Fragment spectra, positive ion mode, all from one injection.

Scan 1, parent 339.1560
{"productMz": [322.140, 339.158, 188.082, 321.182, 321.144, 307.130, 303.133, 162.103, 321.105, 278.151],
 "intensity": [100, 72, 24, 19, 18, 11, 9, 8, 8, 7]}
Ion formula probably C16H23N2O6+. A better scan would help confirm this. It comes off at 2.7 min.

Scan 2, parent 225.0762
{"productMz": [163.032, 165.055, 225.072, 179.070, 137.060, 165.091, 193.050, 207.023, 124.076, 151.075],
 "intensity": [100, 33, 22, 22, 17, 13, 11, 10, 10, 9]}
C11H13O5+; most likely C11H12O5 as [M+H]+. No structure assigned. It comes off at 2.7 min.

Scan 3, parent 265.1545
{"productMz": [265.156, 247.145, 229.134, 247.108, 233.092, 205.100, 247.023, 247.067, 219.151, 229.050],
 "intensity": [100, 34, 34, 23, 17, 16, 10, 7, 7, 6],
 "label": ["C14H21N2O3+ (precursor)", "C14H19N2O2+", "C14H17N2O+", "", "", "", "", "", "C13H19N2O+", ""]}
C14H21N2O3+; most likely C14H20N2O3 as [M+H]+. No structure assigned. Confidence 0.77. It comes off at 2.8 min.

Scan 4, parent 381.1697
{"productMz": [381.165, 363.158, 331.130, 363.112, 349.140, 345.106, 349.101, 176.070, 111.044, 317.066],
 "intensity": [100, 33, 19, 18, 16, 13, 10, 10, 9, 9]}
Formula: undetermined. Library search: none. It comes off at 2.8 min.

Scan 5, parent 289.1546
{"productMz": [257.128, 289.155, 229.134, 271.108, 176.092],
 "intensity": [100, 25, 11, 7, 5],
 "label": ["C15H17N2O2+", "C16H21N2O3+ (precursor)", "C14H17N2O+", "", ""]}
[M+H]+ of C16H20N2O3; best candidate, uncertain: COC(=O)c1ccc(C)cc1C1=NC(C)(C(C)C)C(=O)N1. Confidence 0.62. It comes off at 2.8 min.
Candidates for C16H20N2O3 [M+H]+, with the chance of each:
COC(=O)c1ccc(C)cc1C1=NC(C)(C(C)C)C(=O)N1 62%
Imazamethabenz methyl (meta), COC(=O)c1cc(C)ccc1C1=NC(C)(C(C)C)C(=O)N1 16%
Rollipyrrole, C=CC1=C(C)C(=O)NC1(C=C1NC(=O)C(CC)=C1C)OC 6%
CCC1=C(C)C(=O)NC1=Cc1[nH]c(C)c(C(=O)OC)c1C 4%
not listed 12%

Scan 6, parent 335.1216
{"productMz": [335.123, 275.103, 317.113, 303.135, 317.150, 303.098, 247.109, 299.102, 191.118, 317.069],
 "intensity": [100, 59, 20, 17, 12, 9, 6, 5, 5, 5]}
Mass differences fit H2O to 317.113, C2H4O2 to 275.103. Candidate ion formulas, none certain: C14H20N2NaO6+ 0.38. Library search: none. It comes off at 2.8 min.

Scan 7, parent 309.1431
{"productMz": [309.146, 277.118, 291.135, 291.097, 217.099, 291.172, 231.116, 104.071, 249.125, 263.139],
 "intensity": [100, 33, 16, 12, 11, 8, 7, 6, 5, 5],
 "label": ["C15H21N2O5+ (precursor)", "C14H17N2O4+", "C15H19N2O4+", "", "", "", "", "C4H10NO2+", "C13H17N2O3+", "C14H19N2O3+"]}
C15H21N2O5+; most likely C15H20N2O5 as [M+H]+. No structure assigned. A better scan would help confirm this. Confidence 0.70. It comes off at 2.8 min.

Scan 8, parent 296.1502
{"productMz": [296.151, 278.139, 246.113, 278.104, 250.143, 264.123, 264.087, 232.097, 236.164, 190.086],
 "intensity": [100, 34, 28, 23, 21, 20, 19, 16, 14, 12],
 "label": ["C15H22NO5+ (precursor)", "C15H20NO4+", "C14H16NO3+", "", "C14H20NO3+", "C14H18NO4+", "", "C13H14NO3+", "", "C11H12NO2+"]}
Ion formula probably C15H22NO5+. Confidence 0.80. It comes off at 2.8 min.

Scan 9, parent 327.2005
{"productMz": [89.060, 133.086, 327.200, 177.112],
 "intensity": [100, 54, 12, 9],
 "label": ["C4H9O2+", "C6H13O3+", "C14H31O8+ (precursor)", "C8H17O4+"]}
[M+H]+ of C14H30O8; a weak lead is heptaethylene glycol, OCCOCCOCCOCCOCCOCCOCCO or something close to it. Confidence 0.69. It comes off at 2.8 min.
Candidates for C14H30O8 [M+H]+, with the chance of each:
heptaethylene glycol, OCCOCCOCCOCCOCCOCCOCCO 14%
not listed 86%

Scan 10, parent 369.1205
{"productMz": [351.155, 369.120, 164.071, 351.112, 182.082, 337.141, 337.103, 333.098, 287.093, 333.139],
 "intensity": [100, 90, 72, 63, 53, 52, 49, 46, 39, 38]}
Mass differences fit H2O to 351.112. Formula: undetermined. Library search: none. It comes off at 2.8 min.

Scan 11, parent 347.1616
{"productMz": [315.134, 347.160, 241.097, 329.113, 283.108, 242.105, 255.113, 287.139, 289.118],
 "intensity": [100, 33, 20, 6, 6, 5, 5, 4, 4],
 "label": ["C17H19N2O4+", "C18H23N2O5+ (precursor)", "C14H13N2O2+", "", "C16H15N2O3+", "", "C15H15N2O2+", "C16H19N2O3+", "C15H17N2O4+"]}
[M+H]+ of C18H22N2O5; a weak lead is COc1cc(-c2nc3c(n2O)C(=O)CC(C)(C)C3)cc(OC)c1OC or something close to it. Confidence 0.52. It comes off at 2.8 min.

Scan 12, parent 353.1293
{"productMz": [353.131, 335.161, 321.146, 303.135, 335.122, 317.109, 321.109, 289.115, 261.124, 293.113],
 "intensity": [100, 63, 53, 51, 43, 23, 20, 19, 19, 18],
 "label": ["C17H19F2N2O4+ (precursor)", "", "", "C16H19N2O4+", "C17H17F2N2O3+", "C17H15F2N2O2+", "", "C16H15F2N2O+", "", ""]}
Ion formula probably C17H19F2N2O4+. Confidence 0.53. It comes off at 2.9 min.

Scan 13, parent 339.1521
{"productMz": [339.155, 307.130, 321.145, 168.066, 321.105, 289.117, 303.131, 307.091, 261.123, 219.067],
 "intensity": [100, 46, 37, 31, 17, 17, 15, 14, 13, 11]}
Mass differences fit 2 H2O to 303.131. Formula: undetermined. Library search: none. It comes off at 2.9 min.

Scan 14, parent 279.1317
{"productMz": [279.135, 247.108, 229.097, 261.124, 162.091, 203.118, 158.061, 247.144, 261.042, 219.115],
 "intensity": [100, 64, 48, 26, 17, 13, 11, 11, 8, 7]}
Formula: undetermined. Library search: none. It comes off at 2.9 min.

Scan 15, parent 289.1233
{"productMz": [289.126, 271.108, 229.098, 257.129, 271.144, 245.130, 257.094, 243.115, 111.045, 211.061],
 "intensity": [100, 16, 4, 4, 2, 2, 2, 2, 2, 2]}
By mass alone: 111.045 C6H7O2+. Formula: undetermined. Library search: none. It comes off at 2.9 min.

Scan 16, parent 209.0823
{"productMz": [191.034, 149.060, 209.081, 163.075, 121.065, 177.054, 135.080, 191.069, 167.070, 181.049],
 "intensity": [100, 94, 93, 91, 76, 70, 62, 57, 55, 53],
 "label": ["", "C9H9O2+", "C11H13O4+ (precursor)", "C10H11O2+", "C8H9O+", "C10H9O3+", "C9H11O+", "", "C9H11O3+", "C9H9O4+"]}
Ion formula probably C11H13O4+. A better scan would help confirm this. Confidence 0.78. It comes off at 2.9 min.

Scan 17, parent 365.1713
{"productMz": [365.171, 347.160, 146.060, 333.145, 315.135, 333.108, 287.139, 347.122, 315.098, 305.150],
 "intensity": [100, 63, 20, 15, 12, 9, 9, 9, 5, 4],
 "label": ["C18H25N2O6+ (precursor)", "C18H23N2O5+", "C9H8NO+", "C17H21N2O5+", "C17H19N2O4+", "", "C16H19N2O3+", "", "", "C16H21N2O4+"]}
C18H25N2O6+; most likely C18H24N2O6 as [M+H]+. No structure assigned. A better scan would help confirm this. Confidence 0.78. It comes off at 2.9 min.

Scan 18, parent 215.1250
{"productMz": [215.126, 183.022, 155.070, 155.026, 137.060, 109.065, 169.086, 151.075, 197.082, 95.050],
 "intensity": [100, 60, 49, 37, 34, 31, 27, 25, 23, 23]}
Ion formula probably C9H20NaO4+. This ion alone may not settle the call. Much of the strong signal is not assigned to this ion. It comes off at 3.0 min.

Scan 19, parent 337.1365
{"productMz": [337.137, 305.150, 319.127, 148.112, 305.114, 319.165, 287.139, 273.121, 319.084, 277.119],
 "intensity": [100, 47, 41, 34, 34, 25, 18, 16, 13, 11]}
Mass differences fit H2O to 319.127, CH2O2 + H2O to 273.121. By mass alone: 148.112 C10H14N+. Candidate ion formulas, none certain: C14H22N2NaO6+ 0.35. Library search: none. It comes off at 3.0 min.

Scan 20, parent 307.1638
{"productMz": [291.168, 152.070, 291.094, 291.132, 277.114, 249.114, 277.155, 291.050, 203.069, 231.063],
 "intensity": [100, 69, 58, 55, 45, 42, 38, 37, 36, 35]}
Composition C16H23N2O4+; not identified further. A better scan would help confirm this. It comes off at 3.0 min.

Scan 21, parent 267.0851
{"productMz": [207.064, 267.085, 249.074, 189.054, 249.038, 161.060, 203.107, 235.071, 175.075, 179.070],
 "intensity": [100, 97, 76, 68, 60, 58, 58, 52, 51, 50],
 "label": ["C9H12NaO4+", "C11H16NaO6+ (precursor)", "C11H14NaO5+", "", "", "C10H9O2+", "", "", "C11H11O2+", "C10H11O3+"]}
C11H16NaO6+; most likely C11H16O6 as [M+Na]+. No structure assigned. A better scan would help confirm this. Confidence 0.80. It comes off at 3.0 min.

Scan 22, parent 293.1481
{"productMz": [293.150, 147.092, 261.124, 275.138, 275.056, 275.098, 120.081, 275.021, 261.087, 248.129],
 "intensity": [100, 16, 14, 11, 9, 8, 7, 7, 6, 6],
 "label": ["C15H21N2O4+ (precursor)", "C9H11N2+", "C14H17N2O3+", "C15H19N2O3+", "", "", "C8H10N+", "", "", "C14H18NO3+"]}
Ion formula probably C15H21N2O4+. A better scan would help confirm this. Confidence 0.90. It comes off at 3.0 min.
Candidates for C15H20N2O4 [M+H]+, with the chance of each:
Bripiodionen, CC(C)C1OC(=C2C(=O)C(CC(N)=O)N=C2O)C=CC1C 13%
Epiderstatin, CC1CC(C)C(O)=NC1=CC(=O)CC1CC(=O)N=C(O)C1 10%
CC1CC(C)C(O)=C(C(=N)CC2CC(=O)NC(=O)C2)C1=O 3%
not listed 74%

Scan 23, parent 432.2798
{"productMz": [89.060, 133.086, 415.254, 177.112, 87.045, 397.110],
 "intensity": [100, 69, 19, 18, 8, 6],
 "label": ["C4H9O2+", "C6H13O3+", "C18H39O10+", "C8H17O4+", "C4H7O2+", ""]}
[M+NH4]+ of C18H38O10, probably Nonaethylene glycol, OCCOCCOCCOCCOCCOCCOCCOCCOCCO. Likely class: Organooxygen compounds. Confidence 0.86. It comes off at 3.1 min.
Candidates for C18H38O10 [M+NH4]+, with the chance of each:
Nonaethylene glycol, OCCOCCOCCOCCOCCOCCOCCOCCOCCO 86%
not listed 14%

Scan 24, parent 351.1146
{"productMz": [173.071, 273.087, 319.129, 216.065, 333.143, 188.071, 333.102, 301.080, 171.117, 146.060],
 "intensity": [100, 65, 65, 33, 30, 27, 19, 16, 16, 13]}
By mass alone: 171.117 C13H15+. Candidate ion formulas, none certain: C14H20N2NaO7+ 0.09. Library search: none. It comes off at 3.1 min.

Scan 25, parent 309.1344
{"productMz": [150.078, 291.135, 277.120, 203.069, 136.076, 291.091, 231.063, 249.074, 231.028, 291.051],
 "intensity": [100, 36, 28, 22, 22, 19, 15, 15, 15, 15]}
Formula: undetermined. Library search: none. It comes off at 3.1 min.

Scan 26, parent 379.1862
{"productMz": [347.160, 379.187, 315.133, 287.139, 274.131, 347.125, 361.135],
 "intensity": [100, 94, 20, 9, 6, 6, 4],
 "label": ["C18H23N2O5+", "C19H27N2O6+ (precursor)", "C17H19N2O4+", "C16H19N2O3+", "C12H20NO6+", "", ""]}
C19H27N2O6+; most likely C19H26N2O6 as [M+H]+. No structure assigned. Confidence 0.86. It comes off at 3.1 min.

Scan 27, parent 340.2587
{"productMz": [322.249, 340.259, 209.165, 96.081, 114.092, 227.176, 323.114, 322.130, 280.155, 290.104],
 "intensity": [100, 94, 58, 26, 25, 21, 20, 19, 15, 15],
 "label": ["C18H32N3O2+", "C18H34N3O3+ (precursor)", "C12H21N2O+", "C6H10N+", "C6H12NO+", "C12H23N2O2+", "", "", "", ""]}
[M+H]+ of C18H33N3O3; best candidate, uncertain: O=C1CCCCCNC(=O)CCCCCNC(=O)CCCCCN1. Likely class: Lactams. Confidence 0.63. It comes off at 3.1 min.
Candidates, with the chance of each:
O=C1CCCCCNC(=O)CCCCCNC(=O)CCCCCN1 as [M+H]+ 63%
6-[6-(6-aminohexanoylamino)hexanoylamino]hexanoic acid, NCCCCCC(=O)NCCCCCC(=O)NCCCCCC(=O)O as [M+H-H2O]+ 3%
not listed 34%

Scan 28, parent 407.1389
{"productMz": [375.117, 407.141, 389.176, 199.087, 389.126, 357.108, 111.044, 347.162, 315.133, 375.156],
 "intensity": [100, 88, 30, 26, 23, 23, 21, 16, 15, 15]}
Candidate ion formulas, none certain: C20H21F2N2O5+ 0.89. The first would be C20H20F2N2O5 as [M+H]+. Assuming C20H21F2N2O5+: fragments: 375.117 C19H17F2N2O4+, 111.044 C6H7O2+. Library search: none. It comes off at 3.1 min.

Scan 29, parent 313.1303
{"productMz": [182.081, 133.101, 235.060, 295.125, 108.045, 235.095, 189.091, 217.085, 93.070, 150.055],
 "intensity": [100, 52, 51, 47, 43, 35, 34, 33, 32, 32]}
By mass alone: 133.101 C10H13+, 93.070 C7H9+. Formula: undetermined. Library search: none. It comes off at 3.1 min.

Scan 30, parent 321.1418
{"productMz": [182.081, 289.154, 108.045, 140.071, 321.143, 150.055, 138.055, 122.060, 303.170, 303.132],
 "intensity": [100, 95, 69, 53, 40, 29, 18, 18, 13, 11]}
Mass differences fit H2O to 303.132. Candidate ion formulas, none certain: C14H22N2NaO5+ 0.12. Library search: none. It comes off at 3.1 min.

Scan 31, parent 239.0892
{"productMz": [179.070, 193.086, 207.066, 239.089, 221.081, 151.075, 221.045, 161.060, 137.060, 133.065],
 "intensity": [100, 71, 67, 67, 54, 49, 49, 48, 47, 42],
 "label": ["", "", "", "C10H16NaO5+ (precursor)", "", "C9H11O2+", "", "C10H9O2+", "C8H9O2+", "C9H9O+"]}
Ion formula probably C10H16NaO5+. A better scan would help confirm this. Confidence 0.78. It comes off at 3.1 min.

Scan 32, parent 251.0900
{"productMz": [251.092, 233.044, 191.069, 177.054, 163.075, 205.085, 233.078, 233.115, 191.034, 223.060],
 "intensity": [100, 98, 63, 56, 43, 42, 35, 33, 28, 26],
 "label": ["C13H15O5+ (precursor)", "", "", "C10H9O3+", "C10H11O2+", "", "", "", "C10H7O4+", "C11H11O5+"]}
Composition C13H15O5+; not identified further. Confidence 0.98. It comes off at 3.2 min.
Candidates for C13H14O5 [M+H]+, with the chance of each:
Citrinin, CC1=C2C(=COC(C)C2C)C(O)=C(C(=O)O)C1=O 20%
not listed 80%

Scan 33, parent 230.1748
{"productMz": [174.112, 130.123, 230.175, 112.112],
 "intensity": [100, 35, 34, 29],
 "label": ["C8H16NO3+", "C7H16NO+", "C12H24NO3+ (precursor)", "C7H14N+"]}
[M+H]+ of C12H23NO3, probably Icaridin, CCC(C)OC(=O)N1CCCCC1CCO. Likely class: Piperidines. Confidence 0.81. It comes off at 3.2 min.
Candidates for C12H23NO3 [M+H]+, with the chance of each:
Icaridin, CCC(C)OC(=O)N1CCCCC1CCO 81%
not listed 19%

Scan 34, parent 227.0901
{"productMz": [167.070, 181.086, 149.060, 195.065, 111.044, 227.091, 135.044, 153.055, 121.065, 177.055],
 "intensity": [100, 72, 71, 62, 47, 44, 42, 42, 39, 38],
 "label": ["C9H11O3+", "C10H13O3+", "C9H9O2+", "C10H11O4+", "C6H7O2+", "C11H15O5+ (precursor)", "C8H7O2+", "C8H9O3+", "C8H9O+", "C10H9O3+"]}
C11H15O5+; most likely C11H14O5 as [M+H]+. No structure assigned. Confidence 0.89. It comes off at 3.2 min.

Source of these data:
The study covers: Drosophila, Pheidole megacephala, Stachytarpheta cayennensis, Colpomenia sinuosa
Acquired on: Q Exactive
Method: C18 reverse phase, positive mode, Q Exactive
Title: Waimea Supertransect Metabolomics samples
